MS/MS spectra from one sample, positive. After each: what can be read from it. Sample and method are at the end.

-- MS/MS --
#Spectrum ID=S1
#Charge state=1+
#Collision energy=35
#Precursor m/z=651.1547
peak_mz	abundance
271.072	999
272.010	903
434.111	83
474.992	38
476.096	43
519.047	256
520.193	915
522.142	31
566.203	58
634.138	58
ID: The ion is C29H31O17+. This scan alone may not settle the call. Some main peaks are unassigned, so the spectrum may be mixed. Observed at 3489 s.

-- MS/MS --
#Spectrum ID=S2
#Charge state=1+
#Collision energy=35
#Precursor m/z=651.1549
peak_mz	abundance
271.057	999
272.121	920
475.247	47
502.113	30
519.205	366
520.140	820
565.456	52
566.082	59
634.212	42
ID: The ion is C29H31O17+. This scan alone may not settle the call. Observed at 3561 s.

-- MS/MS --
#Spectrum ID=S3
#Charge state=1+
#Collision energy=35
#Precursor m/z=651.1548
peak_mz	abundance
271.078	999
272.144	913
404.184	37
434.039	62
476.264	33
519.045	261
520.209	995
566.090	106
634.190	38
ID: The ion is C29H31O17+. This scan alone may not settle the call. Some main peaks are unassigned, so the spectrum may be mixed. Observed at 3531 s.

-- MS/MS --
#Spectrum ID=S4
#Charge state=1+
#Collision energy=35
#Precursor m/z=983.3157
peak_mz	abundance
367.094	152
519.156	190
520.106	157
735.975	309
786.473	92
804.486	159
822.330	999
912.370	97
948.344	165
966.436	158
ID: Tentative composition C46H56NaO22+. (p = 0.59). Observed at 3582 s.
Peak formulas, by exact mass: m/z 367.094 C22H16NaO4+; m/z 822.330 C40H54O18+•

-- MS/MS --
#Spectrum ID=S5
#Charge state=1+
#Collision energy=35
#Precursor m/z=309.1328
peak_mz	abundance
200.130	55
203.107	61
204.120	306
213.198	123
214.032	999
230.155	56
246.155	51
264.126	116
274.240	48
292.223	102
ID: The ion is C16H21O6+. This scan alone may not settle the call. Some main peaks are unassigned, so the spectrum may be mixed. Observed at 3611 s.

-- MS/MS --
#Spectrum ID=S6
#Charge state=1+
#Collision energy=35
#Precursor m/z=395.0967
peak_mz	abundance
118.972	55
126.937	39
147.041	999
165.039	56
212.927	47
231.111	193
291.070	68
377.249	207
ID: The ion is C18H19O10+. This scan alone may not settle the call. Some main peaks are unassigned, so the spectrum may be mixed. Observed at 3606 s.

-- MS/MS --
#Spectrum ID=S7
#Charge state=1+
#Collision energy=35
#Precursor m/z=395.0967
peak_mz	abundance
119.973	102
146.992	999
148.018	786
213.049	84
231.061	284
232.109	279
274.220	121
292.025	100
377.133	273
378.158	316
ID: The ion is C18H19O10+. This scan alone may not settle the call. Some main peaks are unassigned, so the spectrum may be mixed. Observed at 3589 s.

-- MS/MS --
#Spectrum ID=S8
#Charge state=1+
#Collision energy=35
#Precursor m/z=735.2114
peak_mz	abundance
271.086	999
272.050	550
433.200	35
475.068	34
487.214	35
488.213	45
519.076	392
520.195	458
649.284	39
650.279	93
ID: Ranked ion formulas (unconfirmed): C28H40N4O17P+ (85% of fragment height). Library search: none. Observed at 3543 s.

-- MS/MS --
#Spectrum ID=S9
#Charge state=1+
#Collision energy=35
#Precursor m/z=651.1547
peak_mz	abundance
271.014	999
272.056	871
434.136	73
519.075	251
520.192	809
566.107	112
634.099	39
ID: The ion is C29H31O17+. This scan alone may not settle the call. Some main peaks are unassigned, so the spectrum may be mixed. Observed at 3563 s.

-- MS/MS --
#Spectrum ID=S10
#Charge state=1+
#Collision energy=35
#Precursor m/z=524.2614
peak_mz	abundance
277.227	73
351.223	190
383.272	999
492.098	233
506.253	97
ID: Ranked ion formulas (unconfirmed): C26H42N3O4S2+ (71% of fragment height). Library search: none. Observed at 3529 s.

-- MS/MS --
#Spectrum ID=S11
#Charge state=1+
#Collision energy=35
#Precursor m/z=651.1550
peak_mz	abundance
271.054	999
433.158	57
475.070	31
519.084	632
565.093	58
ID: The ion is C29H31O17+. This scan alone may not settle the call. (p = 0.98). Observed at 3545 s.

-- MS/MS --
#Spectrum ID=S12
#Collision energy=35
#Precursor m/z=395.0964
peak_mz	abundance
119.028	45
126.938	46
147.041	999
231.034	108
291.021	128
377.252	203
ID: The ion is C18H19O10+. This scan alone may not settle the call. Some main peaks are unassigned, so the spectrum may be mixed. Observed at 3572 s.

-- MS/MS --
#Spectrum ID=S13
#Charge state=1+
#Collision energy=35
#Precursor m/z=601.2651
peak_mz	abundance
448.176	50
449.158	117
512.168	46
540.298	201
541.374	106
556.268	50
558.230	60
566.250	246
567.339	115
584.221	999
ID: The ion is C33H37N4O7+. This scan alone may not settle the call. Observed at 3488 s.

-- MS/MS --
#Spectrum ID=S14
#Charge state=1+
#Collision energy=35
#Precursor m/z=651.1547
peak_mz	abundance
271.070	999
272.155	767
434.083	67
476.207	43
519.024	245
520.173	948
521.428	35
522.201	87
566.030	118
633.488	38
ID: The ion is C29H31O17+. This scan alone may not settle the call. Some main peaks are unassigned, so the spectrum may be mixed. Observed at 3597 s.

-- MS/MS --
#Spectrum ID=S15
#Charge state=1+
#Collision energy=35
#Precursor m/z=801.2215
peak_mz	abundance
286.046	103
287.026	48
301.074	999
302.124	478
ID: The ion is C38H41O19+. This scan alone may not settle the call. Observed at 3554 s.

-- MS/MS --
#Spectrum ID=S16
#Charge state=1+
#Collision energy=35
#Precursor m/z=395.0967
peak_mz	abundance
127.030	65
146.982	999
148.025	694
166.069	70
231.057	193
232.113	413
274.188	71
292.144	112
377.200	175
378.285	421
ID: The ion is C18H19O10+. This scan alone may not settle the call. Some main peaks are unassigned, so the spectrum may be mixed. Observed at 3591 s.

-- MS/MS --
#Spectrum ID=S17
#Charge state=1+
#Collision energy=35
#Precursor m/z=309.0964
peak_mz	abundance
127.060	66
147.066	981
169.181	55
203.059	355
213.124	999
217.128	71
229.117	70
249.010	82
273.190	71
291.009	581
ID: Tentative composition C15H17O7+. This scan alone may not settle the call. Some main peaks are unassigned, so the spectrum may be mixed. Observed at 3498 s.

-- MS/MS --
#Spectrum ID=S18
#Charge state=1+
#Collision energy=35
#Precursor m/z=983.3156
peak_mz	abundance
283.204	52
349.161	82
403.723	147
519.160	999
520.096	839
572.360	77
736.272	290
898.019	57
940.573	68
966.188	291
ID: Tentative composition C46H56NaO22+. (p = 0.57). Observed at 3617 s.
Peak formulas, by exact mass: m/z 283.204 C18H28NaO+; m/z 349.161 C17H26NaO6+; m/z 519.160 C36H23O4+

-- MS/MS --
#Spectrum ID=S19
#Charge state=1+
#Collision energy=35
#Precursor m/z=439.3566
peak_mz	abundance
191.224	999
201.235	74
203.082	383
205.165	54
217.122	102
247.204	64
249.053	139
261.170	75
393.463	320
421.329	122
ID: Tentative composition C30H47O2+. This scan alone may not settle the call. Some main peaks are unassigned, so the spectrum may be mixed. Observed at 3487 s.

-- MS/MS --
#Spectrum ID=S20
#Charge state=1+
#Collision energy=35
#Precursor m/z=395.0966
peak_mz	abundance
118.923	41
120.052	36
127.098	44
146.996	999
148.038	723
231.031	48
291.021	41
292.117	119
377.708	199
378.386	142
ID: The ion is C18H19O10+. This scan alone may not settle the call. Some main peaks are unassigned, so the spectrum may be mixed. Observed at 3476 s.

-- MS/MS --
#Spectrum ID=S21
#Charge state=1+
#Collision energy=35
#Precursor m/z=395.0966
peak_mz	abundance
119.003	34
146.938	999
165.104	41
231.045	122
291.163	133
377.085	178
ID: The ion is C18H19O10+. This scan alone may not settle the call. Some main peaks are unassigned, so the spectrum may be mixed. Observed at 3539 s.

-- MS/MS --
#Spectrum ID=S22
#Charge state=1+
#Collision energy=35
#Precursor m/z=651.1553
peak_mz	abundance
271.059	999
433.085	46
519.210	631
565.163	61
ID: The ion is C29H31O17+. This scan alone may not settle the call. Observed at 3514 s.

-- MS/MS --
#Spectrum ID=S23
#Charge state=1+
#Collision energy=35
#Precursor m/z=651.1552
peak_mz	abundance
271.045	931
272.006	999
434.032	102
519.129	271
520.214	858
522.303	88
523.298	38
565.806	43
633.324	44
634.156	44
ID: The ion is C29H31O17+. This scan alone may not settle the call. Some main peaks are unassigned, so the spectrum may be mixed. Observed at 3595 s.

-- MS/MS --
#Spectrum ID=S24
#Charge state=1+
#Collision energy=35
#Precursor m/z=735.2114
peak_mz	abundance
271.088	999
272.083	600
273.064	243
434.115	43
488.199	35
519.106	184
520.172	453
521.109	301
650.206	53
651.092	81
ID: Ranked ion formulas (unconfirmed): C28H40N4O17P+ (91% of fragment height). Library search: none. Observed at 3516 s.

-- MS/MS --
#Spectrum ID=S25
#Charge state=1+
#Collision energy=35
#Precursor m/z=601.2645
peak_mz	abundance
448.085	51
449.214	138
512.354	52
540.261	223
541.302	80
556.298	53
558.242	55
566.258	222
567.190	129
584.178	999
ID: The ion is C33H37N4O7+. This scan alone may not settle the call. Some main peaks are unassigned, so the spectrum may be mixed. Observed at 3491 s.

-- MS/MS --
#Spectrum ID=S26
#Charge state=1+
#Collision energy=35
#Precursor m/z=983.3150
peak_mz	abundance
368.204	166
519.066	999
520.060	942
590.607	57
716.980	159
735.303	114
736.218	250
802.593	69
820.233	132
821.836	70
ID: Tentative composition C46H56NaO22+. (p = 0.57). Observed at 3615 s.

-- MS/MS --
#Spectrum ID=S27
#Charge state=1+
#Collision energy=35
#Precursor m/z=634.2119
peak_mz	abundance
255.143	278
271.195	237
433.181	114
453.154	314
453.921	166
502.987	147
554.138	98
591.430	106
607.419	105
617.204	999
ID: Formula: undetermined. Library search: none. Observed at 3549 s.

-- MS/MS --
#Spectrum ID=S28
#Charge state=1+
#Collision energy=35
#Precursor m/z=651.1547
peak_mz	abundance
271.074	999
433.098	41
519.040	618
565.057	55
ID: The ion is C29H31O17+. This scan alone may not settle the call. Observed at 3581 s.

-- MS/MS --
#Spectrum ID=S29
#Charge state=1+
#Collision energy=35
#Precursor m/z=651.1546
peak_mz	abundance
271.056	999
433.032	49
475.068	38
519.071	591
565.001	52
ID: The ion is C29H31O17+. This scan alone may not settle the call. Observed at 3612 s.

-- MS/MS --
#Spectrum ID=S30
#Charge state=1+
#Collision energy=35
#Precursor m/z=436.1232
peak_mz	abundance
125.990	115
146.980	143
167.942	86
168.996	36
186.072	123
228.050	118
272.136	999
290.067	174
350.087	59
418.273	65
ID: Tentative composition C20H22NO10+. This ion alone may not settle the call. Some main peaks are unassigned, so the spectrum may be mixed. Observed at 3580 s.

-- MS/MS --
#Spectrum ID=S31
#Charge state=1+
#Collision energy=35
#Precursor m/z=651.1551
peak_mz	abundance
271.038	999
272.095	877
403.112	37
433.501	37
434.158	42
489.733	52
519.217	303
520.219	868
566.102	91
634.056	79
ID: The ion is C29H31O17+. This scan alone may not settle the call. Some main peaks are unassigned, so the spectrum may be mixed. Observed at 3492 s.

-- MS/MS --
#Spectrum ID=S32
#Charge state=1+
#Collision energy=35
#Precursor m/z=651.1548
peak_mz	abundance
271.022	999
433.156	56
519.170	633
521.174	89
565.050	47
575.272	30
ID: The ion is C29H31O17+. This scan alone may not settle the call. Observed at 3478 s.

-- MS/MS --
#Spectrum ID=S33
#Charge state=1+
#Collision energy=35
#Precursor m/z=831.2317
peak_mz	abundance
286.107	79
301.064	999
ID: Tentative composition C39H43O20+. (p = 0.69). Observed at 3526 s.
Candidates for C39H43O20 [M]+, with the chance of each: Alatanin 2, COc1cc(-c2[o+]c3cc(O)cc(O)c3cc2OC2OC(COC3OC(CO)C(O)C(O)C3O)C(OC(=O)C=Cc3cc(OC)c(O)c(OC)c3)C(O)C2O)ccc1O, p=0.16; other, p=0.84

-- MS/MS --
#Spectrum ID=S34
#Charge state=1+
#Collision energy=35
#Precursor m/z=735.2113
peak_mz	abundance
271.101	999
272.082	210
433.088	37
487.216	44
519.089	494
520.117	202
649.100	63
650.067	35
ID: Ranked ion formulas (unconfirmed): C28H40N4O17P+ (90% of fragment height). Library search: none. Observed at 3510 s.

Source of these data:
Listed for the study as a whole: Petroselinum crispum, blank sample
Mass spectrometer: LTQ-FT (Thermo Fisher Scientific)
This injection: organism: Petroselinum crispum; cultivar: Paramount; treatment: greenhouse grown, 34S labeled
Data set: LC-MS analysis of parsley
